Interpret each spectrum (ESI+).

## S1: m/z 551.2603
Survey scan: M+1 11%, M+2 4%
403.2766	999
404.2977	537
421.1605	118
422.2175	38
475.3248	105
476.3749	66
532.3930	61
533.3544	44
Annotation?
Ranked ion formulas (unconfirmed): C28H43N2O5S2+, score 0.14. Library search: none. Retention time: 71.1 min. Collision energy 35.

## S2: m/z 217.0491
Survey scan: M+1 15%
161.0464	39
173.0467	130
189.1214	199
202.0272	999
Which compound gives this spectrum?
Ion formula probably C12H9O4+. This scan alone may not settle the call. Retention time: 71.4 min. Collision energy 35.

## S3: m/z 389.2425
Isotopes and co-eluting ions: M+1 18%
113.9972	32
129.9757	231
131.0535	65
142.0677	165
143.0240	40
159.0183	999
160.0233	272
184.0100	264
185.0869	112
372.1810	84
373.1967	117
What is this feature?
Ranked ion formulas (unconfirmed): C22H33N2O4+, score 0.13. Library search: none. Retention time: 71.3 min. Collision energy 35.

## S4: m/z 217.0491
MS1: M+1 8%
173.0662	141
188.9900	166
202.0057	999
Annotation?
Ion formula probably C12H9O4+. This scan alone may not settle the call. Much of the strong signal is not assigned to this ion. Retention time: 71.4 min. Collision energy 35.

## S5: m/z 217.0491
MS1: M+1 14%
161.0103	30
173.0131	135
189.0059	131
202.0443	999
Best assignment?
Ion formula probably C12H9O4+. This scan alone may not settle the call. Much of the strong signal is not assigned to this ion. Retention time: 71.4 min. Collision energy 35.

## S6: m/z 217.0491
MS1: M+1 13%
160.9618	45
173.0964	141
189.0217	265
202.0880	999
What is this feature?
Ion formula probably C12H9O4+. This scan alone may not settle the call. Much of the strong signal is not assigned to this ion. Retention time: 71.4 min. Collision energy 35.

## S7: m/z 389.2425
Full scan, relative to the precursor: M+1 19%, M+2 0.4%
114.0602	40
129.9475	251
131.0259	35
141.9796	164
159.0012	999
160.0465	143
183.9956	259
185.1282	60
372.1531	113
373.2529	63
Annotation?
Ranked ion formulas (unconfirmed): C19H37ClF3O2+, score 0.20. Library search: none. Retention time: 71.2 min. Collision energy 35.

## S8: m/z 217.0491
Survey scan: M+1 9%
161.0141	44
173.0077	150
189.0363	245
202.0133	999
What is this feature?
Ion formula probably C12H9O4+. This scan alone may not settle the call. Much of the strong signal is not assigned to this ion. Retention time: 71.4 min. Collision energy 35.

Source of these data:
Listed for the study as a whole: Petroselinum crispum, blank sample
MS platform: LTQ-FT (Thermo Fisher Scientific)
Sample metadata: organism: Petroselinum crispum; cultivar: Paramount; treatment: cultivation shelf grown
Study: LC-MS analysis of parsley
